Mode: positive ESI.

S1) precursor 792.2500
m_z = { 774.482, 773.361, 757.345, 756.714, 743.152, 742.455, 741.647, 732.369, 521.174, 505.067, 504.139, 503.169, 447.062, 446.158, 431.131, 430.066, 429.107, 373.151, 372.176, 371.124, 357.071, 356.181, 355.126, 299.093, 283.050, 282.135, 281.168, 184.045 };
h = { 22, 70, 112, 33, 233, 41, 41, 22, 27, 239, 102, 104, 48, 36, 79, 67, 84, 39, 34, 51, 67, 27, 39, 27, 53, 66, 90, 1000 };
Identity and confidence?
Likely siloxane background ion. This scan alone may not settle the call. Confidence 0.93. Retention time: 17.0 min.

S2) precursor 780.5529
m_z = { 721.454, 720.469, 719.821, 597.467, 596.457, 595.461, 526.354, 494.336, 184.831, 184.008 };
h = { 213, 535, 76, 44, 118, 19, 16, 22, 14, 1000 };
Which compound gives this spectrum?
Best ion formula, uncertain: C44H79NO8P+. This scan alone may not settle the call. Confidence 0.88. Retention time: 17.1 min.

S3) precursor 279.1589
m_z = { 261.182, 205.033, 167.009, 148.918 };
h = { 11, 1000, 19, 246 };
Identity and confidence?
Best ion formula, uncertain: C16H23O4+. Some main peaks are unassigned, so the spectrum may be mixed. Retention time: 17.1 min.

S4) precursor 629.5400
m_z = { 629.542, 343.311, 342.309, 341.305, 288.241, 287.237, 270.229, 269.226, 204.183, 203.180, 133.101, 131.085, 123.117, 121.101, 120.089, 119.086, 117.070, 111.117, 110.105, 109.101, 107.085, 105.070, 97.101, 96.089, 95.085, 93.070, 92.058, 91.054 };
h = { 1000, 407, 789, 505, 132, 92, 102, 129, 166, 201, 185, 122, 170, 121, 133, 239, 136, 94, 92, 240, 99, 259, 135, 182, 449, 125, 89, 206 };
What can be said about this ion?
Best ion formula, uncertain: C41H71O4+. What was isolated is the M+2 isotope of that ion. Confidence 0.75. Retention time: 17.2 min.

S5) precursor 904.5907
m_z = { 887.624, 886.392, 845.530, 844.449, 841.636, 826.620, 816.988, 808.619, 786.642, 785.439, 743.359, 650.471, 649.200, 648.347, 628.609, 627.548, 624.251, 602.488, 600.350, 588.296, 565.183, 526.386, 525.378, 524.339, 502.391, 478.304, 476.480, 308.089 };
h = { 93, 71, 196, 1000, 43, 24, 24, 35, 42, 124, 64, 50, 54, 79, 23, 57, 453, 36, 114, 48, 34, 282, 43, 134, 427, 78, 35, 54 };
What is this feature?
Best ion formula, uncertain: C47H87NO13P+. This scan alone may not settle the call. Some main peaks are unassigned, so the spectrum may be mixed. Retention time: 17.2 min.

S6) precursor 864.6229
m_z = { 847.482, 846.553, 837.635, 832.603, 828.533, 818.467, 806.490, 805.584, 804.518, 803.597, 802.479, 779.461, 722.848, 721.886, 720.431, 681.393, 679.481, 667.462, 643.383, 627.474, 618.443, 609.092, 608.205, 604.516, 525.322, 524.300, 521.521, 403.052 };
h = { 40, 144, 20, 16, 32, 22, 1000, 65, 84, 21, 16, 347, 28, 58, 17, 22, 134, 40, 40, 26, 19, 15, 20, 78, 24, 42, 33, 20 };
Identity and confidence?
Best ion formula, uncertain: C46H90NO11S+. This scan alone may not settle the call. Some main peaks are unassigned, so the spectrum may be mixed. Retention time: 17.2 min.

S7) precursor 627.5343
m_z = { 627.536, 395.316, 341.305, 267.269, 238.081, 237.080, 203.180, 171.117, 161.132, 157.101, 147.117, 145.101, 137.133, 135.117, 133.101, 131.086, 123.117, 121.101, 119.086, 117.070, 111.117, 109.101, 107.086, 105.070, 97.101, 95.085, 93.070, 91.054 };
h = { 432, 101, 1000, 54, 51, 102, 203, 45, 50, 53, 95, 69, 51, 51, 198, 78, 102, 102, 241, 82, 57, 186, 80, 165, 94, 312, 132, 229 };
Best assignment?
Fragment formulas: 341.305 C21H41O3+, 119.086 C9H11+, 95.085 C7H11+. Best ion formula, uncertain: C41H71O4+. Retention time: 17.3 min.

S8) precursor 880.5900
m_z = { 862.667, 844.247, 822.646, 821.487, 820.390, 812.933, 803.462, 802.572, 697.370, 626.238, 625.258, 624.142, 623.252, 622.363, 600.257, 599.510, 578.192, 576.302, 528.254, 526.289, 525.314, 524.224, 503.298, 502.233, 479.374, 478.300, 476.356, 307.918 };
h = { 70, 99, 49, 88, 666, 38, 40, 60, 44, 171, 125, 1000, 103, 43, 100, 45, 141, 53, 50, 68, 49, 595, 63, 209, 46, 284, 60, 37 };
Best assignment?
Fragments: 524.224 C22H39NO11P+, 503.298 C22H48O10P+, 479.374 C29H51O5+. Best ion formula, uncertain: C45H87NO13P+. Some main peaks are unassigned, so the spectrum may be mixed. Retention time: 17.3 min.

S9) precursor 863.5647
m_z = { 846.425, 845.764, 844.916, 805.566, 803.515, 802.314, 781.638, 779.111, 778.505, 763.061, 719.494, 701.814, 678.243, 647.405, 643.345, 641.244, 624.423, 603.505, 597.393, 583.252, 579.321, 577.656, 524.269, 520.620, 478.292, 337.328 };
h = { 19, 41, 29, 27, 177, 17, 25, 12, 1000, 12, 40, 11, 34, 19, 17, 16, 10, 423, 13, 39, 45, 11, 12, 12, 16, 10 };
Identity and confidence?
Best ion formula, uncertain: C45H84O13P+. This scan alone may not settle the call. Retention time: 17.4 min.

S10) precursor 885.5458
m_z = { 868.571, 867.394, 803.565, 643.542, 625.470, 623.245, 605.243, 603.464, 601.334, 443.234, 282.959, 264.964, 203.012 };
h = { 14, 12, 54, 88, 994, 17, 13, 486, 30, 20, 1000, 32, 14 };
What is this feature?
Best ion formula, uncertain: C45H83NaO13P+. This scan alone may not settle the call. Confidence 0.79. Retention time: 17.4 min.

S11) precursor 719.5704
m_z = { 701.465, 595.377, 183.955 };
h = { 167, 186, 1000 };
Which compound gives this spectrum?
Best ion formula, uncertain: C39H80N2O7P+. This scan alone may not settle the call. Retention time: 17.5 min.

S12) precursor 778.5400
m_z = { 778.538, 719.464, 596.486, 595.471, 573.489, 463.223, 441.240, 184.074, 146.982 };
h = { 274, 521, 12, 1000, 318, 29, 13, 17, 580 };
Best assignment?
Assigned ions: 719.464 C39H69NaO8P+, 573.489 C37H65O4+, 146.982 C2H5NaO4P+. Best ion formula, uncertain: C42H78NNaO8P+. Likely class: Glycerophospholipids. Confidence 0.51. Retention time: 17.5 min.

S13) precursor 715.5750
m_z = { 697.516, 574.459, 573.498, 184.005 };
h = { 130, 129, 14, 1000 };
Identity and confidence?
Best ion formula, uncertain: C40H80N2O6P+. This scan alone may not settle the call. Retention time: 17.5 min.

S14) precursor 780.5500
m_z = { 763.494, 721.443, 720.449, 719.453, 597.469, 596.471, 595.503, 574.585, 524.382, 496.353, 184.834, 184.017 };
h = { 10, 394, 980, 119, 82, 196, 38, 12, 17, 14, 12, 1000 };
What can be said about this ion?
Ion formula C44H79NO8P+; adduct and structure open. Some main peaks are unassigned, so the spectrum may be mixed. Retention time: 17.6 min.

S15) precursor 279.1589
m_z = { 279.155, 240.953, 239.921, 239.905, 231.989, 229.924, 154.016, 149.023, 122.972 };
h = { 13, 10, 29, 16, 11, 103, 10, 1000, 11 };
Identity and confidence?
Ion C16H23O4+, likely [M+H]+ of C16H22O4; structure open. Likely class: Benzene and substituted derivatives. Confidence 0.92. Retention time: 17.6 min.
Candidates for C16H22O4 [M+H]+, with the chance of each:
  0.30 Dibutyl phthalate, CCCCOC(=O)c1ccccc1C(=O)OCCCC
  0.08 Diisobutyl phthalate, CC(C)COC(=O)c1ccccc1C(=O)OCC(C)C
  0.05 MEHP, CCCCC(CC)COC(=O)c1ccccc1C(=O)O
  0.05 Octyl hydrogen phthalate, CCCCCCCCOC(=O)c1ccccc1C(=O)O
  0.52 not listed

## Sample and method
Acquired on: LTQ Velos ETD
Study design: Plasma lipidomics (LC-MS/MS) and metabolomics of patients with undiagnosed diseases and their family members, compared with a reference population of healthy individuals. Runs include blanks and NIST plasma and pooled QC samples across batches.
Run type: pooled QC
Method: LC-MS/MS lipidomics, positive mode
Study: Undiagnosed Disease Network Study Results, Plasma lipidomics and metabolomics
